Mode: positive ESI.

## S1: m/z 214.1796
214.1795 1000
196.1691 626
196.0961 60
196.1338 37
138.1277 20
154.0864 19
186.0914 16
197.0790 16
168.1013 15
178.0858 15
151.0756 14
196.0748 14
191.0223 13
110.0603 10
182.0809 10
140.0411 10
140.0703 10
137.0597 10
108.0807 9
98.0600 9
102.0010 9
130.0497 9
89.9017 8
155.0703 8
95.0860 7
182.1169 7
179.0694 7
C12H24NO2+; most likely C12H23NO2 as [M+H]+. No structure assigned. Confidence 0.74. Elutes at 2.4 min.
Fragment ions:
- 214.1795 C12H24NO2+ (precursor)
- 196.1691 C12H22NO+ loss of H2O

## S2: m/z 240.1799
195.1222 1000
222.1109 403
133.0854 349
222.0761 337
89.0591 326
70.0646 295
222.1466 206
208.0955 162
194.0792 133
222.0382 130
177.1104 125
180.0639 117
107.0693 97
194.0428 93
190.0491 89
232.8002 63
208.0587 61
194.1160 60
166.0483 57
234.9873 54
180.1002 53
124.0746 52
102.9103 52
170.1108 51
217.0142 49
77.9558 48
Ion formula probably C10H26NO5+. Confidence 0.73. Elutes at 1.7 min.
Fragment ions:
- 195.1222 C8H19O5+ loss of C2H7N
- 107.0693 C4H11O3+ loss of C6H15NO2
- 89.0591 C4H9O2+ loss of C6H17NO3

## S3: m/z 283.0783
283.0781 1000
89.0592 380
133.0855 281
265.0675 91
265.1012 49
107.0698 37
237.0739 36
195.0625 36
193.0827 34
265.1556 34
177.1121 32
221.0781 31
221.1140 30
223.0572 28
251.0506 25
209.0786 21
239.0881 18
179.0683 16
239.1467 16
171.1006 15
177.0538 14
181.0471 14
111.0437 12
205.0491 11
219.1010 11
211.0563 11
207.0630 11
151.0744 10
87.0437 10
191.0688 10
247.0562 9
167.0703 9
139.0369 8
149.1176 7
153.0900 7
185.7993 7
C11H16NaO7+; most likely C11H16O7 as [M+Na]+. No structure assigned. Confidence 0.80. Elutes at 2.4 min.
Fragment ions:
- 283.0781 C11H16NaO7+ (precursor)
- 265.0675 C11H14NaO6+ loss of H2O
- 251.0506 C10H12NaO6+ loss of CH4O
- 239.0881 C10H16NaO5+ loss of CO2
- 223.0572 C9H12NaO5+ loss of C2H4O2
- 221.0781 C10H14NaO4+ loss of CH2O3
- 209.0786 C9H14NaO4+ loss of C2H2O3
- 195.0625 C8H12NaO4+ loss of C3H4O3
- 193.0827 C9H14NaO3+ loss of C2H2O4
- 133.0855 C6H13O3+ loss of C5H3NaO4
- 107.0698 C4H11O3+ loss of C7H5NaO4
- 89.0592 C4H9O2+ loss of C7H7NaO5

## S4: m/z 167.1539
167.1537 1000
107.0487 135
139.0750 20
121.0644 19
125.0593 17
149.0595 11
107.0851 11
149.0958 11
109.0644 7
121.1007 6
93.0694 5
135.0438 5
Ion formula probably C10H19N2+. This ion alone may not settle the call. Elutes at 3.3 min.

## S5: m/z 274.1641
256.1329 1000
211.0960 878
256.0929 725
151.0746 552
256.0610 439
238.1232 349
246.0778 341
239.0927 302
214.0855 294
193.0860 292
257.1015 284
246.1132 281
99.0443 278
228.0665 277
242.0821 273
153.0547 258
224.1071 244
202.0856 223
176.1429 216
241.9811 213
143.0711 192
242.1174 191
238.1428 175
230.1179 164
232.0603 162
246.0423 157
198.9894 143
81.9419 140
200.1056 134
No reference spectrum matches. Formula: undetermined. Precursor loses 2 H2O to 238.1428. Fragments with one fitting formula: 99.0443 C5H7O2+. Elutes at 2.9 min.

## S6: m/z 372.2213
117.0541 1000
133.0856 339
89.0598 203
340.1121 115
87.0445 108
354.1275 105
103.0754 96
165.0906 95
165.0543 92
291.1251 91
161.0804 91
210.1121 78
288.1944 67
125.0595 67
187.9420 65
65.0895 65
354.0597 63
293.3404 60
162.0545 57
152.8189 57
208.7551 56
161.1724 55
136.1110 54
[M+NH4]+ of C15H30O9; best candidate, uncertain: O=C(O)CCOCCOCCOCCOCCOCCOCCO. Confidence 0.66. Elutes at 3.7 min.
Fragment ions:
- 165.0906 C10H13O2+
- 165.0543 C9H9O3+
- 162.0545 C9H8NO2+
- 161.0804 C7H13O4+
- 133.0856 C6H13O3+
- 125.0595 C7H9O2+
- 117.0541 C5H9O3+
- 103.0754 C5H11O2+
- 89.0598 C4H9O2+
- 87.0445 C4H7O2+
Candidates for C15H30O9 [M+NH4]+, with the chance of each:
- O=C(O)CCOCCOCCOCCOCCOCCOCCO (0.66)
- none of these (0.34)

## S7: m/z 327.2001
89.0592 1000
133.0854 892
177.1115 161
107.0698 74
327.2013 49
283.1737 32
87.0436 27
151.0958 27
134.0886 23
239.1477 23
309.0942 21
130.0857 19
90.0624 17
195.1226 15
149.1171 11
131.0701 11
[M+H]+ of C14H30O8; probably heptaethylene glycol, OCCOCCOCCOCCOCCOCCOCCO or a near isomer. Confidence 0.80. Elutes at 2.9 min.
Fragment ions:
- 327.2013 C14H31O8+ (precursor)
- 177.1115 C8H17O4+ loss of C6H14O4
- 133.0854 C6H13O3+ loss of C8H18O5
- 107.0698 C4H11O3+
- 89.0592 C4H9O2+
Candidates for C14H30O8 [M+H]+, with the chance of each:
- heptaethylene glycol, OCCOCCOCCOCCOCCOCCOCCO (0.43)
- none of these (0.57)

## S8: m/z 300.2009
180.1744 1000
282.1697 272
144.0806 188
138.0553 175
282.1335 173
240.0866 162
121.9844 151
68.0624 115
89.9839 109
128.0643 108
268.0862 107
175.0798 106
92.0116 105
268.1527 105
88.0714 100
Composition C12H30NO7+; not identified further. A better scan would help confirm this. Elutes at 2.6 min.

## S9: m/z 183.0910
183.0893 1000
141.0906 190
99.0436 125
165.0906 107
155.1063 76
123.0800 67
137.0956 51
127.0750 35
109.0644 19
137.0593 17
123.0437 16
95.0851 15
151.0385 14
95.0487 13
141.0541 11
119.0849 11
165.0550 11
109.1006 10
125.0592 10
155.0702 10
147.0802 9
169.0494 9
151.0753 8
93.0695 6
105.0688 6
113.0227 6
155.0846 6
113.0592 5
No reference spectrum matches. Formula: undetermined. Fragments with one fitting formula: 119.0849 C9H11+, 109.1006 C8H13+. Elutes at 3.5 min.

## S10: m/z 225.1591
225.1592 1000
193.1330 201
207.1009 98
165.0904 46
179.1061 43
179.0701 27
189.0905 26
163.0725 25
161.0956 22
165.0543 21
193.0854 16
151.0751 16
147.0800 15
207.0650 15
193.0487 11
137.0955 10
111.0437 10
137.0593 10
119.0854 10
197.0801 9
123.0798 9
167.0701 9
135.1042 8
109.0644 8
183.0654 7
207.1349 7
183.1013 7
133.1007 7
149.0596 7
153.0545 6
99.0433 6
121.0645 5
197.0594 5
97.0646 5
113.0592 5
Ion formula probably C12H21N2O2+. Confidence 0.68. Elutes at 3.7 min.
Fragment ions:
- 225.1592 C12H21N2O2+ (precursor)
- 193.1330 C11H17N2O+ loss of CH4O
- 179.1061 C11H15O2+ loss of CH6N2
- 165.0904 C10H13O2+ loss of C2H8N2
- 161.0956 C11H13O+ loss of CH8N2O
- 151.0751 C9H11O2+ loss of C3H10N2
- 147.0800 C10H11O+ loss of C2H10N2O
- 137.0955 C9H13O+ loss of C3H8N2O
- 137.0593 C8H9O2+ loss of C4H12N2
- 123.0798 C8H11O+ loss of C4H10N2O
- 119.0854 C9H11+ loss of C3H10N2O2
- 111.0437 C6H7O2+ loss of C6H14N2

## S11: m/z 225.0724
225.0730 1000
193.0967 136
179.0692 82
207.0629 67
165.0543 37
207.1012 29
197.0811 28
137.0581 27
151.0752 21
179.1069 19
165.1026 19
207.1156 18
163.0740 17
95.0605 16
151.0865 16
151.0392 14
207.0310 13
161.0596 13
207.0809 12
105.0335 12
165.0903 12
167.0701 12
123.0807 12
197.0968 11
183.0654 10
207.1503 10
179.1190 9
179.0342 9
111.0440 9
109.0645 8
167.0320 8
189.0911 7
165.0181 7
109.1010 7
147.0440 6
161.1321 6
C9H14NaO5+; most likely C9H14O5 as [M+Na]+. No structure assigned. Elutes at 1.8 min.

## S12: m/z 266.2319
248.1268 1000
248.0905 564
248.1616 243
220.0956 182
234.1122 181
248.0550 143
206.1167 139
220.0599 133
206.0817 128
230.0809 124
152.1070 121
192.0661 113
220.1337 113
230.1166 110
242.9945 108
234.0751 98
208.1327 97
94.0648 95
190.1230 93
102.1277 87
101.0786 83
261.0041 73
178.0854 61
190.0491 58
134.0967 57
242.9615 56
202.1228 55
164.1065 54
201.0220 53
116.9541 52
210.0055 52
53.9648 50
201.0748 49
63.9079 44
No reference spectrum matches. Formula: undetermined. Fragments with one fitting formula: 102.1277 C6H16N+. Elutes at 1.9 min.

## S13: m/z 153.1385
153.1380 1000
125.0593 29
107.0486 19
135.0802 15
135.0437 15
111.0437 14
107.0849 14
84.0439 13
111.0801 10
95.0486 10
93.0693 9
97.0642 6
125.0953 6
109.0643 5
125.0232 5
Ion formula probably C9H17N2+. A better scan would help confirm this. Elutes at 2.3 min.

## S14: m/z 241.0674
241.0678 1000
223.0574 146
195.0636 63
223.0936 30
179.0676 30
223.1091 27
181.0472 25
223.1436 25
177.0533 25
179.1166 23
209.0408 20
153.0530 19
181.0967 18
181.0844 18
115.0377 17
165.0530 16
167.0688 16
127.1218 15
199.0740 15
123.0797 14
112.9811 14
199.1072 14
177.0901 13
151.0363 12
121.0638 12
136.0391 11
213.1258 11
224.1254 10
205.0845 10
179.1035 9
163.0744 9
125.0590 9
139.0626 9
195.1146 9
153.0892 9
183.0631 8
C9H14NaO6+; most likely C9H14O6 as [M+Na]+. No structure assigned. Elutes at 1.9 min.

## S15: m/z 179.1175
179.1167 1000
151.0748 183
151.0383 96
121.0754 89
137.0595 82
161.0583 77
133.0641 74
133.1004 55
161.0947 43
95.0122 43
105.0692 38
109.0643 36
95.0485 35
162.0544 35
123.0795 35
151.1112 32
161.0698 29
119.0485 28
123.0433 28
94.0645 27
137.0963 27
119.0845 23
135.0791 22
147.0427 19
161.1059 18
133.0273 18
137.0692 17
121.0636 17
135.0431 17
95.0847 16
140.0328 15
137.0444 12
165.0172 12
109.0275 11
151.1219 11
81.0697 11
Ion formula probably C10H15N2O+. This ion alone may not settle the call. Elutes at 2.3 min.

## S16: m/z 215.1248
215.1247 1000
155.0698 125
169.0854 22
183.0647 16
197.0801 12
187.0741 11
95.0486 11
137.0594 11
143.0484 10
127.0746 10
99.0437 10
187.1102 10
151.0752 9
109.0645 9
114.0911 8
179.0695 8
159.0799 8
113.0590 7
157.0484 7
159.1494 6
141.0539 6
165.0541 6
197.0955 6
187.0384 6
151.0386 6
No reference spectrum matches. Formula: undetermined. Fragments with one fitting formula: 155.0698 C8H11O3+. Elutes at 3.2 min.

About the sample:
Source given for the study: environmental samples
MS platform: LTQ Orbitrap Elite
Preparation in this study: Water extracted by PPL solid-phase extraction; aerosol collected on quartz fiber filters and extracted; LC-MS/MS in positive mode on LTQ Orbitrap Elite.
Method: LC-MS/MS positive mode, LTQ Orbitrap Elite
Latitude and longitude as deposited: 32.63 N, 117.14 W
Material: aerosol
Setting: coastal air
Dataset: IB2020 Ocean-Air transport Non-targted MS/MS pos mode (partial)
